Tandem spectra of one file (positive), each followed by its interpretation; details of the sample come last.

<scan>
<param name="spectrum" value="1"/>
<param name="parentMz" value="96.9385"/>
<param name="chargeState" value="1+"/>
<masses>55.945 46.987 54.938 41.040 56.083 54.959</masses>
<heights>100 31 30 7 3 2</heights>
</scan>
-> Likely inorganic or metal-containing ion.

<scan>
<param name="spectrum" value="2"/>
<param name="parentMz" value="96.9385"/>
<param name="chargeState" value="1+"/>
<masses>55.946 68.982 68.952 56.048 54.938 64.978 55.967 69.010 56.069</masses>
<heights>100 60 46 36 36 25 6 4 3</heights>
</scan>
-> Likely inorganic or metal-containing ion.

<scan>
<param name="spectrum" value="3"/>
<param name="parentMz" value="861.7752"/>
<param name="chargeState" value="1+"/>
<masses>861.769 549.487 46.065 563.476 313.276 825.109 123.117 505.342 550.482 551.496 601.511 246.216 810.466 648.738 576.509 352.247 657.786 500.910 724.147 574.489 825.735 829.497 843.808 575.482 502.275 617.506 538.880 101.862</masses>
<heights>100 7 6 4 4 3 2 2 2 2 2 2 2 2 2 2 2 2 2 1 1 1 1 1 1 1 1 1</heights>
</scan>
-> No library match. Formula: undetermined. Small ions: 123.117 C9H15+, 46.065 C2H8N+.

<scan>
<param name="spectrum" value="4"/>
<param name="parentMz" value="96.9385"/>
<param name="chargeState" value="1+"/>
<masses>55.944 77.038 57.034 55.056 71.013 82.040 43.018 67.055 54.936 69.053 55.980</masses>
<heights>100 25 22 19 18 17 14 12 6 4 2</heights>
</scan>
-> Likely inorganic or metal-containing ion. This scan alone may not settle the call.

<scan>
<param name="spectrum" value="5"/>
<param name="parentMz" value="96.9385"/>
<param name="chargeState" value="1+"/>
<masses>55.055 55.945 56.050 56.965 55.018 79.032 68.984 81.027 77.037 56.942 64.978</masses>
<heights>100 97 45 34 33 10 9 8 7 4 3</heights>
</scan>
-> Likely inorganic or metal-containing ion. This scan alone may not settle the call.

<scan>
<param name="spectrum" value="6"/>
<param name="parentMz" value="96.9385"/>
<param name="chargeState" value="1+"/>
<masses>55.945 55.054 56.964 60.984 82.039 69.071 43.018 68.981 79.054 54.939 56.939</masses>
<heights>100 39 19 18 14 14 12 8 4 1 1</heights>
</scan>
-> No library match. Formula: undetermined.

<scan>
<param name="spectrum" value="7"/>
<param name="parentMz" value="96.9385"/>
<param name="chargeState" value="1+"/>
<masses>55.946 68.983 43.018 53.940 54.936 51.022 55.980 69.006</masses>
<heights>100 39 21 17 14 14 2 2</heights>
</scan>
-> Likely inorganic or metal-containing ion.

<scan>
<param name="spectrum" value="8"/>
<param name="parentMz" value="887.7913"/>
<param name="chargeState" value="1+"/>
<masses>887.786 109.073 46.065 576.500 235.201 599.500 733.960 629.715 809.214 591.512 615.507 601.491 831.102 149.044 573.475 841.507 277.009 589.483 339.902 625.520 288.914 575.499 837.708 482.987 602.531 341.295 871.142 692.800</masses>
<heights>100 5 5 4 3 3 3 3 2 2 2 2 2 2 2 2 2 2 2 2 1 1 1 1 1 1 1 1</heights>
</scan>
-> Ion formula probably C56H104NO6+. The selected precursor is its M+1 isotope peak.

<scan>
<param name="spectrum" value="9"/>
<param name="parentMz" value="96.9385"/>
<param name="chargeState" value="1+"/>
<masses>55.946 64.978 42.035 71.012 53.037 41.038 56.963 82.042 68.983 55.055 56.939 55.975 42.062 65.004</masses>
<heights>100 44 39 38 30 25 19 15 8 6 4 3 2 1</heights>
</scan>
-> Likely inorganic or metal-containing ion. This scan alone may not settle the call.

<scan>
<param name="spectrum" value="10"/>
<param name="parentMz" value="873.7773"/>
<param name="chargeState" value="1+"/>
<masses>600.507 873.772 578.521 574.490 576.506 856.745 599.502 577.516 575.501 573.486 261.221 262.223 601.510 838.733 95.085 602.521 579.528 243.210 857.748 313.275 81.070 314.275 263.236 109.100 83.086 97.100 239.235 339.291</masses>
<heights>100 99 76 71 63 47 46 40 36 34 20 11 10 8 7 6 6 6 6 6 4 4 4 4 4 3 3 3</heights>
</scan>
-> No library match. Formula: undetermined. Neutral losses: NH3 to 856.745. Small ions: 95.085 C7H11+.

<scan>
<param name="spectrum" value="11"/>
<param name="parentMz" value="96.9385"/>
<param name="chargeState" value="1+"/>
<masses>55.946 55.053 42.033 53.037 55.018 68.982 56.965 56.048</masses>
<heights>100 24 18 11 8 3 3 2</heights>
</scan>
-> Likely inorganic or metal-containing ion.

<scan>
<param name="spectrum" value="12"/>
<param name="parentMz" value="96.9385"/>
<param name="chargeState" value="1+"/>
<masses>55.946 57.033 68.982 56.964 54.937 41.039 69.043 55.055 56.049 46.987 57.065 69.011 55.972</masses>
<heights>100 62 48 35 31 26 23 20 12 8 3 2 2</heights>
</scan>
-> Likely inorganic or metal-containing ion.

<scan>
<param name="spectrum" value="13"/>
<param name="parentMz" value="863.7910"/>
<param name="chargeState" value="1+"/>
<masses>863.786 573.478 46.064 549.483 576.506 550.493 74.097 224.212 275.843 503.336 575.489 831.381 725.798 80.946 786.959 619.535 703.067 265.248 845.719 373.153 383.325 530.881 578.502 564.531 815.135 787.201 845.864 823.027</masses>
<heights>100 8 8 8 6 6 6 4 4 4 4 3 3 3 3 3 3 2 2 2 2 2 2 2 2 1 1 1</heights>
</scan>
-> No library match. Formula: undetermined. Small ions: 74.097 C4H12N+, 46.064 C2H8N+.

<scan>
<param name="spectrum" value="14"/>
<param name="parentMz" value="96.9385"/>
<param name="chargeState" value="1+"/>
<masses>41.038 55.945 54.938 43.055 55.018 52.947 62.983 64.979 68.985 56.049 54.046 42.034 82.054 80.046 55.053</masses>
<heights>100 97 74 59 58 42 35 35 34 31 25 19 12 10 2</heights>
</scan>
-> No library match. Formula: undetermined. Neutral losses: CO2 to 52.947.

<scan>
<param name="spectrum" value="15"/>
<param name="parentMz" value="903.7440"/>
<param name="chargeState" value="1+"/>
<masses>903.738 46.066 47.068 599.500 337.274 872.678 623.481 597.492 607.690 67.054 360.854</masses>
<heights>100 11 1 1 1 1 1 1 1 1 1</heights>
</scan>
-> Composition C57H100NaO6+; not identified further. Another ion of the same compound would help confirm this.

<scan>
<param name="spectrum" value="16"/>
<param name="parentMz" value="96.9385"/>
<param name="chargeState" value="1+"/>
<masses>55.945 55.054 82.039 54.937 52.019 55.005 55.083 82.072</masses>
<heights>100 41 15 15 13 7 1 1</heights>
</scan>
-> Likely inorganic or metal-containing ion.

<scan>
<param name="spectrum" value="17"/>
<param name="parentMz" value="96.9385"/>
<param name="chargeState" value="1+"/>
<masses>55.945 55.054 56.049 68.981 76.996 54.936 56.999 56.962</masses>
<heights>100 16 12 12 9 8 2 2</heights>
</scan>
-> Likely inorganic or metal-containing ion.

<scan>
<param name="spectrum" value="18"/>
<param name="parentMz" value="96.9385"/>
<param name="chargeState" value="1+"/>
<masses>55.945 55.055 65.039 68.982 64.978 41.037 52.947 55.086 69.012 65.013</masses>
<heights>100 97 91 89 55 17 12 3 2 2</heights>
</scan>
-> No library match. Formula: undetermined.

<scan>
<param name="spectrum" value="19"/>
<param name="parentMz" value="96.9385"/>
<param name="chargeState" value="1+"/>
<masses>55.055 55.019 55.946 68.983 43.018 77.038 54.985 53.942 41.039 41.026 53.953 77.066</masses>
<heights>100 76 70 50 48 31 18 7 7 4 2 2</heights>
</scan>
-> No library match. Formula: undetermined.

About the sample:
Sample origin: Homo sapiens
Instrument: 6545 Q-TOF LC/MS
Study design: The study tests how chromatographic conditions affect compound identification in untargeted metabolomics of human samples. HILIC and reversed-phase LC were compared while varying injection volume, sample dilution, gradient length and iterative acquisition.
Dose: 25 uL injection
Project: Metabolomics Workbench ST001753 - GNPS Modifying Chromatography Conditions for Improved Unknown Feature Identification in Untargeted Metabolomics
Keywords: GNPS
